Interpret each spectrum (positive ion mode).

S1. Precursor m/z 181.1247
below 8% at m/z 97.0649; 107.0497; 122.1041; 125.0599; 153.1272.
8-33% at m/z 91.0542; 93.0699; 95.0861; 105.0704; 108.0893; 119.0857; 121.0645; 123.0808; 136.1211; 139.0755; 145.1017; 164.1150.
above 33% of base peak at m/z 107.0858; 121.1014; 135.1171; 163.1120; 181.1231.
[M+H]+ of C11H16O2, probably Dihydroactinidiolide, CC1(C)CCCC2(C)OC(=O)C=C12. Estimated probability 0.83. RT = 969 s.
Assigned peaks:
- 91.0542: C7H7+
- 93.0699: C7H9+
- 95.0861: C7H11+
- 97.0649: C6H9O+
- 105.0704: C8H9+
- 107.0497: C7H7O+
- 107.0858: C8H11+
- 119.0857: C9H11+
- 121.0645: C8H9O+
- 121.1014: C9H13+
- 123.0808: C8H11O+
- 125.0599: C7H9O2+
- 135.1171: C10H15+
- 139.0755: C8H11O2+
- 145.1017: C11H13+
- 153.1272: C10H17O+
- 163.1120: C11H15O+
- 181.1231: precursor
Chance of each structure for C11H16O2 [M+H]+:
- Dihydroactinidiolide, CC1(C)CCCC2(C)OC(=O)C=C12 0.83
- other 0.17

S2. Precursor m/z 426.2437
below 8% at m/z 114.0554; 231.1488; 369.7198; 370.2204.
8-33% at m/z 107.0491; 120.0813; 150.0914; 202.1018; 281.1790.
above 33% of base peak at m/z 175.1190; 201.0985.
By mass alone: 120.0813 C8H10N+, 114.0554 C5H8NO2+. RT = 821 s

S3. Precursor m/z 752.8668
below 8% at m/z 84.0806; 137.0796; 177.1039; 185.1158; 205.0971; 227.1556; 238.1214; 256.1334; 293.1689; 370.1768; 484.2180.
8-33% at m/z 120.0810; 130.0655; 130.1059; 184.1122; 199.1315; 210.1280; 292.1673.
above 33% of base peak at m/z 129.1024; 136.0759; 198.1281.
By mass alone: 130.0655 C9H8N+, 120.0810 C8H10N+. Often a marker: 120.0810 (phenylalanine immonium); isomers are possible. RT = 953 s

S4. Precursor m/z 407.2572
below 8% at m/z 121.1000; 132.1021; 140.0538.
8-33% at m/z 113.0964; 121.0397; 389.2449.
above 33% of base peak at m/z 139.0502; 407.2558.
Tentative composition C22H35N2O5+. Estimated probability 0.60. RT = 1057 s.
Assigned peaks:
- 113.0964: C7H13O+
- 121.0397: C6H5N2O+
- 132.1021: C6H14NO2+
- 139.0502: C6H7N2O2+
- 389.2449: C22H33N2O4+
- 407.2558: precursor

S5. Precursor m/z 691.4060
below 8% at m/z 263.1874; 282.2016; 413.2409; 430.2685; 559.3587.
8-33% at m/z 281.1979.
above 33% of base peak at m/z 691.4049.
Likely formula C34H54N6O9 ([M+H]+, ion C34H55N6O9+). Class: Carboxylic acids and derivatives. Estimated probability 0.84. RT = 616 s.
Assigned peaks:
- 413.2409: C19H33N4O6+
- 691.4049: precursor
Chance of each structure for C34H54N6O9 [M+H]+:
- Aeruginoside 126B, CC(C)CC(NC(=O)C(O)Cc1ccccc1)C(=O)N1C(C(=O)NCCCCN=C(N)N)CC2CCC(OC3OCC(O)C(O)C3O)CC21 0.44
- other 0.56

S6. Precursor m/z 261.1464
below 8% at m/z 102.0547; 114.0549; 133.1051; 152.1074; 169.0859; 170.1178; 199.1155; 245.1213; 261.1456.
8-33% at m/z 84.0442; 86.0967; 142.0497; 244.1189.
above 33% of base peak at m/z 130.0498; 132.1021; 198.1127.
Tentatively gamma-Glutamylleucine, CC(C)CC(NC(=O)CCC(N)C(=O)O)C(=O)O or a related isomer (C11H20N2O5, [M+H]+). Class: Carboxylic acids and derivatives. Estimated probability 0.53. RT = 420 s.
Assigned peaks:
- 84.0442: C4H6NO+
- 86.0967: C5H12N+
- 102.0547: C4H8NO2+
- 130.0498: C5H8NO3+
- 132.1021: C6H14NO2+
- 142.0497: C6H8NO3+
- 152.1074: C9H14NO+
- 169.0859: C9H13O3+
- 170.1178: C9H16NO2+
- 198.1127: C10H16NO3+
- 244.1189: C11H18NO5+
- 261.1456: precursor
Chance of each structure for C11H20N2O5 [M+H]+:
- gamma-Glutamylleucine, CC(C)CC(NC(=O)CCC(N)C(=O)O)C(=O)O 0.53
- gamma-Glu-Ile, CCC(C)C(NC(=O)CCC(N)C(=O)O)C(=O)O 0.15
- 2-[[(4S)-4-amino-4-carboxybutanoyl]amino]hexanoic acid, CCCCC(NC(=O)CCC(N)C(=O)O)C(=O)O 0.08
- other 0.24

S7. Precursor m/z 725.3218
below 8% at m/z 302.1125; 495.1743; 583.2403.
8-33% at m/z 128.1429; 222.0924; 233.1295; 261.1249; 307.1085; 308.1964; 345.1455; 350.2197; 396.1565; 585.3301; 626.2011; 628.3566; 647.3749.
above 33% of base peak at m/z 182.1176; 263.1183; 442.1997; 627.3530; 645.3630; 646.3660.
Tentative composition C34H54NaO13S+. Estimated probability 0.55. RT = 843 s.
Assigned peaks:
- 261.1249: C17H18NaO+
- 626.2011: C27H39NaO13S+•
- 627.3530: C34H52NaO9+
- 645.3630: C34H54NaO10+

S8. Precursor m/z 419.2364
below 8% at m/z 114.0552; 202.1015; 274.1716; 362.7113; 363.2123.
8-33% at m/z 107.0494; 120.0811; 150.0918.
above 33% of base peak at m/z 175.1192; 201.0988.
By mass alone: 120.0811 C8H10N+, 114.0552 C5H8NO2+. RT = 773 s

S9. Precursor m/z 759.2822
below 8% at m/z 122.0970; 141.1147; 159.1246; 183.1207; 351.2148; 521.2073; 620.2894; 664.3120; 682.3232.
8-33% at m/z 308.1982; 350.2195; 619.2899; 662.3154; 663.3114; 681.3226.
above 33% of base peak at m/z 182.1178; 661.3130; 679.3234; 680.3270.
Likely formula C32H47ClN6O11S ([M+H]+, ion C32H48ClN6O11S+). Class: Carboxylic acids and derivatives. Estimated probability 0.88. RT = 900 s.
Assigned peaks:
- 141.1147: C6H13N4+
- 679.3234: C32H48ClN6O8+

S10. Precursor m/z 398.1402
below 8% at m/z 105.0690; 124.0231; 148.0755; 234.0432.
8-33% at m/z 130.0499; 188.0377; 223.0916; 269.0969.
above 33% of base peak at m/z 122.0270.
Likely formula C17H23N3O6S ([M+H]+, ion C17H24N3O6S+). Estimated probability 0.88. RT = 720 s.
Assigned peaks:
- 105.0690: C8H9+
- 122.0270: C3H8NO2S+
- 130.0499: C5H8NO3+
- 148.0755: C9H10NO+
- 188.0377: C7H10NO3S+
- 234.0432: C8H12NO5S+
- 269.0969: C12H17N2O3S+
Chance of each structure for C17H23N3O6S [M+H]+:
- NC(CCC(=O)NC(CSC(=O)NCCc1ccccc1)C(=O)O)C(=O)O (in silico) 0.16
- other 0.84

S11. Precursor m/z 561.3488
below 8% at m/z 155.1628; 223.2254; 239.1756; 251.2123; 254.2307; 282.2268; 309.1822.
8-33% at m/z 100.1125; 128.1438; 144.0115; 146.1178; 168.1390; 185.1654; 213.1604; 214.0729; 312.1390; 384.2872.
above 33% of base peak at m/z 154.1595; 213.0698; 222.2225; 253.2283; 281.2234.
Tentatively Aeruginosamide, CCC(C)C(C(=O)NC(C(=O)N1CCCC1c1nc(C(=O)OC)cs1)C(C)C)N(CC=C(C)C)CC=C(C)C or a related isomer (C30H48N4O4S, [M+H]+). Estimated probability 0.56. RT = 925 s.
Assigned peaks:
- 100.1125: C6H14N+
- 128.1438: C8H18N+
- 144.0115: C5H6NO2S+
- 146.1178: C7H16NO2+
- 154.1595: C10H20N+
- 168.1390: C10H18NO+
- 185.1654: C10H21N2O+
- 213.1604: C11H21N2O2+
- 222.2225: C15H28N+
- 239.1756: C13H23N2O2+
- 251.2123: C15H27N2O+
- 253.2283: C15H29N2O+
- 281.2234: C16H29N2O2+
- 309.1822: C16H25N2O4+
- 312.1390: C14H22N3O3S+
- 384.2872: C20H38N3O4+
Chance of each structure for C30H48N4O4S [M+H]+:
- Aeruginosamide, CCC(C)C(C(=O)NC(C(=O)N1CCCC1c1nc(C(=O)OC)cs1)C(C)C)N(CC=C(C)C)CC=C(C)C 0.56
- COC(=O)c1csc(C2CCCN2C(=O)C(NC(=O)C(CC(C)C)N(CC=C(C)C)CC=C(C)C)C(C)C)n1 (in silico) 0.04
- other 0.40

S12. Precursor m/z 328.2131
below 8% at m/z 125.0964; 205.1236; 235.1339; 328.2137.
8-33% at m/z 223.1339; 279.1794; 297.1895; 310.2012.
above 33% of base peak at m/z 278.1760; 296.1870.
Formula candidates: C17H30NO5+ (70% of fragment height). Top candidate: [M+H]+ of C17H29NO5. Under C17H30NO5+: main product ions: 310.2012 C17H28NO4+, 296.1870 C16H26NO4+, 278.1760 C16H24NO3+, 223.1339 C13H19O3+, 125.0964 C8H13O+. Mass differences fit H2O to 310.2012, CH4O to 296.1870. RT = 1035 s

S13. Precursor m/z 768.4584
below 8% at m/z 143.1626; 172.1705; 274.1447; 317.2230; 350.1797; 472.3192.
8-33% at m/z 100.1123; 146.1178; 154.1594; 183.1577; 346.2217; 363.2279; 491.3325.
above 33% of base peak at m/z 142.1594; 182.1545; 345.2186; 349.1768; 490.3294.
Likely formula C41H61N5O9 ([M+H]+, ion C41H62N5O9+). Class: Peptidomimetics. Estimated probability 0.86. RT = 906 s.
Assigned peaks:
- 100.1123: C6H14N+
- 142.1594: C9H20N+
- 146.1178: C7H16NO2+
- 154.1594: C10H20N+
- 172.1705: C10H22NO+
- 182.1545: C11H20NO+
- 317.2230: C19H29N2O2+
- 345.2186: C20H29N2O3+
- 349.1768: C18H25N2O5+
- 363.2279: C20H31N2O4+
Chance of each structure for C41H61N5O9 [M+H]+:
- Microginin KR767, CCCCCCCC(NC)C(O)C(=O)NC(Cc1ccc(O)cc1)C(=O)N(C)C(CC(C)C)C(=O)N1CCCC1C(=O)NC(Cc1ccc(O)cc1)C(=O)O 0.17
- Microginin 767, CCCCCCCC(NC)C(O)C(=O)NC(Cc1ccc(O)cc1)C(=O)N(C)C(C(=O)N1CCCC1C(=O)NC(Cc1ccc(O)cc1)C(=O)O)C(C)CC 0.07
- other 0.76

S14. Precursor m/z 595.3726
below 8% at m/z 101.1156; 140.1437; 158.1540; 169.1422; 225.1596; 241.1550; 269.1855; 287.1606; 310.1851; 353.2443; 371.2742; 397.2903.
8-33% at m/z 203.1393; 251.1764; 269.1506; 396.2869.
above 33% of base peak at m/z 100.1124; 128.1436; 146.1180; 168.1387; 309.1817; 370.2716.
By mass alone: 140.1437 C9H18N+, 128.1436 C8H18N+, 100.1124 C6H14N+. RT = 914 s

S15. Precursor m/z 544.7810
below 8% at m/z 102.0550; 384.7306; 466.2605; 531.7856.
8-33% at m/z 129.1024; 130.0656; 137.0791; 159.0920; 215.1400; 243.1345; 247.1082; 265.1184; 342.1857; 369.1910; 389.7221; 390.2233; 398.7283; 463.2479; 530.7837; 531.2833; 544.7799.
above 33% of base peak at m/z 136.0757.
By mass alone: 130.0656 C9H8N+, 102.0550 C4H8NO2+. RT = 630 s

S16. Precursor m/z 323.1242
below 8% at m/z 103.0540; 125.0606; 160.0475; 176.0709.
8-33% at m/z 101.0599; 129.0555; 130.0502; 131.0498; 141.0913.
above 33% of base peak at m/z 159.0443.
Formula candidates: C15H19N2O6+ (100% of fragment height). By mass alone: 130.0502 C5H8NO3+, 129.0555 C6H9O3+, 125.0606 C7H9O2+. RT = 488 s

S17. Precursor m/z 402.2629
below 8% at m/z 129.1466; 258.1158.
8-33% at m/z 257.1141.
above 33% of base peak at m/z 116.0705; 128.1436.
Tentative composition C19H36N3O6+. Estimated probability 0.62. RT = 712 s.
Assigned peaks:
- 116.0705: C5H10NO2+
- 128.1436: C8H18N+
- 257.1141: C11H17N2O5+

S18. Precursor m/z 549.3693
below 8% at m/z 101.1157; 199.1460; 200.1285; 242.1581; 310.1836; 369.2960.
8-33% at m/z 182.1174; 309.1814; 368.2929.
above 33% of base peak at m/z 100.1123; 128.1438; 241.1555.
By mass alone: 128.1438 C8H18N+, 100.1123 C6H14N+. RT = 944 s

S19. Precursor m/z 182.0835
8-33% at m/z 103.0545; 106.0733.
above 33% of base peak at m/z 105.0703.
Formula candidates: C9H12NO3+ (64% of fragment height). By mass alone: 105.0703 C8H9+, 103.0545 C8H7+. RT = 933 s

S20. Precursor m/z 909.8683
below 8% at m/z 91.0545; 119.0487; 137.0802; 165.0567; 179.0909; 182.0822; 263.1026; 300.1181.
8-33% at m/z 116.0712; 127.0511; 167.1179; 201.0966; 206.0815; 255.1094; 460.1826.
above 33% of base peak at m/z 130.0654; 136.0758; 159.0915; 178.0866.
By mass alone: 130.0654 C9H8N+, 116.0712 C5H10NO2+, 91.0545 C7H7+. Often a marker: 130.0654 (indole methylene); isomers are possible. RT = 951 s

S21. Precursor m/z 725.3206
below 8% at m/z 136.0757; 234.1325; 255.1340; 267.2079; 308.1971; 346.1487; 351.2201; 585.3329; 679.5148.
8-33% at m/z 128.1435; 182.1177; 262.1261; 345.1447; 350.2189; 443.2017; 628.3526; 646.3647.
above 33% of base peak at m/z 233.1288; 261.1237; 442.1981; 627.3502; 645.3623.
Mass differences fit SO3 to 645.3623. By mass alone: 128.1435 C8H18N+. RT = 888 s

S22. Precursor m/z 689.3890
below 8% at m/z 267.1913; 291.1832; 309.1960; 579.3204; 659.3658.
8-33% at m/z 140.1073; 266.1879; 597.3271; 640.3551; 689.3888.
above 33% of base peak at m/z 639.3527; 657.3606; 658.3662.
Formula candidates: C33H57N2O13+ (100% of fragment height). Mass differences fit CH4O to 657.3606. RT = 456 s

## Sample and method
Source given for the study: freshwater phytoplankton environmental sample
Instrument: impact
Study design: Phytoplankton and cyanopeptide profiles were studied in three hypertrophic fishponds sampled monthly from April to September. Plankton-net biomass extracts were analysed by LC-MS/MS and GNPS molecular networking.
Extract: 75% methanol in water
Setting: eutrophic fishpond
Method: C18 reversed-phase, ESI positive, Bruker Impact HD QTOF
Material: plankton net biomass from pond surface water
Project: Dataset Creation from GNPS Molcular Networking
Keywords: cyanobacteria, cyanopeptides, eutrophication, harmful bloom
Repository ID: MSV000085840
